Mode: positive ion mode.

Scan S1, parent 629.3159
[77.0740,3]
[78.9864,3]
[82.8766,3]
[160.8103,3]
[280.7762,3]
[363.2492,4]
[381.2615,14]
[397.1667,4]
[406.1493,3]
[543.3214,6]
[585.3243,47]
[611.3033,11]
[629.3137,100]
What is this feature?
Precursor loses H2O to 611.3033, CO2 to 585.3243. Retention time: 375 s.

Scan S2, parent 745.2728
[148.0752,5] [C9H10NO+]
[204.0654,12] [C11H10NO3+]
[243.1122,4] [C14H15N2O2+]
[285.1230,100] [C16H17N2O3+]
[301.1186,7] [C16H17N2O4+]
[303.1334,75] [C16H19N2O4+]
[339.1322,6]
[396.0093,5]
[411.1184,8] [C21H19N2O7+]
What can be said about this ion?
C38H41N4O12+; most likely C38H40N4O12 as [M+H]+. No structure assigned. Likely class: Tetrapyrroles and derivatives. (p = 0.81). Retention time: 363 s.
Candidates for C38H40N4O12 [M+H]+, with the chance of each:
COC(=O)C1C(=O)c2c([nH]c(Cc3[nH]c(C=O)c(C)c3CCOC(=O)CC(=O)O)c2C)C1c1[nH]c(C=C2NC(=O)C(C3CO3)=C2C)c(C)c1CCC(=O)O (in silico) (19%)
none of these (81%)

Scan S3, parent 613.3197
[238.2755,2]
[284.1742,3]
[289.0524,2] [C9H14NaO9+]
[328.4071,2]
[330.1786,3]
[347.2566,3]
[365.2622,4]
[421.0282,2]
[421.0892,2]
[527.3150,6]
[551.3206,8] [C28H48NaO9+ (CH2O3 lost)]
[554.8374,2]
[569.3290,50] [C28H50NaO10+ (CO2 lost)]
[569.4168,3]
[595.3089,24] [C29H48NaO11+ (H2O lost)]
[613.3186,100] [C29H50NaO12+ (precursor)]
Annotation?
Ion formula probably C29H50NaO12+. (p = 0.60). Retention time: 347 s.

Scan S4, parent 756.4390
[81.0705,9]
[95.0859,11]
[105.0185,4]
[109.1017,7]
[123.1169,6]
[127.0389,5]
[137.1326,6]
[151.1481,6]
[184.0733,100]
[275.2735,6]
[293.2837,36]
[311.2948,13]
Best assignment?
By mass alone: 151.1481 C11H19+, 137.1326 C10H17+, 123.1169 C9H15+, 109.1017 C8H13+, 95.0859 C7H11+, 81.0705 C6H9+. Retention time: 359 s.

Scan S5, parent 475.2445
[67.9124,5]
[84.0449,7] [C4H6NO+]
[130.0499,55] [C5H8NO3+]
[147.0764,100] [C5H11N2O3+]
[163.0388,55] [C9H7O3+]
[196.8239,5]
[210.2060,5]
[235.2613,5]
[273.1838,6] [C18H25O2+]
[295.0603,6]
[297.9315,5]
[301.1778,8]
[329.1765,5] [C20H25O4+]
[337.0535,24]
[457.0738,7]
What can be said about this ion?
Ion formula probably C25H35N2O7+. (p = 0.61). Retention time: 333 s.

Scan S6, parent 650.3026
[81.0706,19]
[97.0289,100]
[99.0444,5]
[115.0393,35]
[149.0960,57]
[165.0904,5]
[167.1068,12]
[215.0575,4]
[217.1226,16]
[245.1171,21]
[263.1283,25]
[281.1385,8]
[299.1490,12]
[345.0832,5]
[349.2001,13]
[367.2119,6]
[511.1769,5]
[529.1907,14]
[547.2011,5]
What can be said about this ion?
Ranked ion formulas (unconfirmed): C29H48NO15+, score 0.79. Top candidate: [M+NH4]+ of C29H44O15. If C29H48NO15+: fragments: 547.2011 C24H35O14+, 367.2119 C20H31O6+, 349.2001 C20H29O5+, 345.0832 C14H17O10+, 299.1490 C15H23O6+, 281.1385 C15H21O5+, 263.1283 C15H19O4+, 245.1171 C15H17O3+, 217.1226 C14H17O2+, 167.1068 C10H15O2+, 165.0904 C10H13O2+, 149.0960 C10H13O+, 115.0393 C5H7O3+, 99.0444 C5H7O2+, 97.0289 C5H5O2+, 81.0706 C6H9+. Retention time: 336 s.

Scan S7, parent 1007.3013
[178.1598,6]
[338.9036,6]
[439.1248,8] [C20H23O11+]
[529.1639,7]
[591.1663,10] [C26H32NaO14+]
[733.2358,16]
[741.9255,8]
[759.2459,100]
[777.2201,10]
[921.2943,12]
[963.3052,83]
[1007.2945,74] [C44H56NaO25+ (precursor)]
Which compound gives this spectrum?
Ion formula probably C44H56NaO25+. Another ion of the same compound would help confirm this. (p = 0.70). Retention time: 334 s.

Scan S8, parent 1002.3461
[83.0497,13] [C5H7O+]
[85.0290,31] [C4H5O2+]
[111.0444,16] [C6H7O2+]
[127.0393,5] [C6H7O3+]
[129.0546,11] [C6H9O3+]
[171.0651,100] [C8H11O4+]
[177.0544,20] [C10H9O3+]
[231.0862,15] [C10H15O6+]
[339.1065,5] [C16H19O8+]
What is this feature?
Ion formula probably C44H60NO25+. (p = 0.71). Retention time: 334 s.

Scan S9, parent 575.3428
[57.0707,14] [C4H9+]
[69.0707,20] [C5H9+]
[81.0705,43] [C6H9+]
[83.0861,22] [C6H11+]
[85.0289,43] [C4H5O2+]
[85.0655,18] [C5H9O+]
[87.0082,13] [C3H3O3+]
[93.0704,62] [C7H9+]
[95.0860,48] [C7H11+]
[97.0290,15] [C5H5O2+]
[97.1016,14] [C7H13+]
[99.0812,12] [C6H11O+]
[105.0185,22] [C3H5O4+]
[107.0859,18] [C8H11+]
[109.0289,9] [C6H5O2+]
[109.1014,40] [C8H13+]
[111.0807,71] [C7H11O+]
[111.1171,15] [C8H15+]
[119.0858,11] [C9H11+]
[121.1014,25] [C9H13+]
[123.1173,40] [C9H15+]
[127.0391,51] [C6H7O3+]
[133.1015,9] [C10H13+]
[135.1170,21] [C10H15+]
[137.1324,12] [C10H17+]
[139.1119,12] [C9H15O+]
[145.0495,16] [C6H9O4+]
[149.1326,41] [C11H17+]
[153.1272,11] [C10H17O+]
[163.1475,20] [C12H19+]
[191.1795,72] [C14H23+]
[209.1895,74] [C14H25O+]
[227.1997,35] [C14H27O2+]
[291.2679,51] [C20H35O+]
[309.2781,100] [C20H37O2+]
[327.2885,10] [C20H39O3+]
Identity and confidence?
C29H51O11+; most likely C29H50O11 as [M+H]+. No structure assigned. (p = 0.83). Retention time: 357 s.

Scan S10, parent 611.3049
[52.9111,5]
[59.9123,5]
[75.9265,5]
[172.8244,6]
[201.9409,6]
[365.2674,12]
[371.2060,11]
[413.2148,68] [C19H34NaO8+]
[457.2031,50] [C20H34NaO10+]
[527.3202,18]
[551.3170,15]
[569.3295,100]
[577.3027,8]
[595.3124,36]
What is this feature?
C29H48NaO12+; most likely C29H48O12 as [M+Na]+. No structure assigned. This scan alone may not settle the call. (p = 0.90). Retention time: 357 s.

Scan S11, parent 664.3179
[81.0705,10] [C6H9+]
[97.0289,100] [C5H5O2+]
[115.0392,25] [C5H7O3+]
[149.0962,44] [C10H13O+]
[167.1068,10] [C10H15O2+]
[217.1222,16] [C14H17O2+]
[245.1172,18] [C15H17O3+]
[263.1275,25] [C15H19O4+]
[281.1383,9] [C15H21O5+]
[299.1500,11] [C15H23O6+]
[511.1799,5]
[529.1940,9]
[547.2003,4] [C24H35O14+]
What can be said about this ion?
Ion formula probably C30H50NO15+. (p = 0.51). Retention time: 356 s.

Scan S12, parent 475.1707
[122.0601,8] [C7H8NO+]
[136.0753,10] [C8H10NO+]
[151.0388,6] [C8H7O3+]
[163.0389,90] [C9H7O3+]
[191.1430,5] [C13H19O+]
[192.1469,5]
[204.0654,100] [C11H10NO3+]
[295.0603,16] [C17H11O5+]
[339.1337,32] [C19H19N2O4+]
[443.1444,15] [C22H23N2O8+ (CH4O lost)]
Best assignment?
Ion formula probably C23H27N2O9+. (p = 0.58). Retention time: 343 s.
Candidates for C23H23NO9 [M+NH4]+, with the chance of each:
Grayanin, N#CC(OC1OC(COC(=O)C=Cc2ccc(O)c(O)c2)C(O)C(O)C1O)c1ccccc1 (33%)
none of these (67%)

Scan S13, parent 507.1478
[245.0625,5] [C8H14NaO7+]
[259.0945,7] [C13H16NaO4+]
[289.0518,6] [C9H14NaO9+]
[343.1365,42] [C14H24NaO8+]
[387.0757,5]
[387.1256,100] [C15H24NaO10+]
[463.1592,8] [C21H28NaO10+ (CO2 lost)]
[507.1480,58] [C22H28NaO12+ (precursor)]
What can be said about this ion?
Ion formula probably C22H28NaO12+. (p = 0.65). Retention time: 355 s.

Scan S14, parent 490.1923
[69.0706,5] [C5H9+]
[85.0289,11] [C4H5O2+]
[87.0809,18] [C5H11O+]
[97.0290,6] [C5H5O2+]
[105.0185,9] [C3H5O4+]
[121.0287,5] [C7H5O2+]
[127.0390,15] [C6H7O3+]
[139.0389,100] [C7H7O3+]
[145.0498,7] [C6H9O4+]
[231.0499,6] [C9H11O7+]
Best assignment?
Ion formula probably C21H32NO12+. (p = 0.83). Retention time: 360 s.

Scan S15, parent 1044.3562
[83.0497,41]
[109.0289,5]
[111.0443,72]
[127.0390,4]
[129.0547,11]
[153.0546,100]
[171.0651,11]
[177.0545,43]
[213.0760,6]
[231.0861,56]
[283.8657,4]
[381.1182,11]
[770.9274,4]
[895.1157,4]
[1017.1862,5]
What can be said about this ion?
By mass alone: 129.0547 C6H9O3+, 111.0443 C6H7O2+, 83.0497 C5H7O+. Retention time: 355 s.

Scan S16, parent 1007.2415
[285.1024,5]
[288.7576,4]
[363.0682,21] [C15H16NaO9+]
[403.9762,5]
[407.0581,88] [C16H16NaO11+]
[515.1163,100]
[558.6165,6]
[747.3104,6]
[764.2208,5]
Annotation?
C46H48NaO24+; most likely C23H24O12 as [2M+Na]+. No structure assigned. Another ion of the same compound would help confirm this. (p = 0.88). Retention time: 377 s.

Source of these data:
Organism or sample type: Salvia apiana
Acquired on: Orbitrap Fusion
Material: leaf
Setting: botanical garden, adult live plants
Title: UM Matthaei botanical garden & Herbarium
Tags: Plant peptides
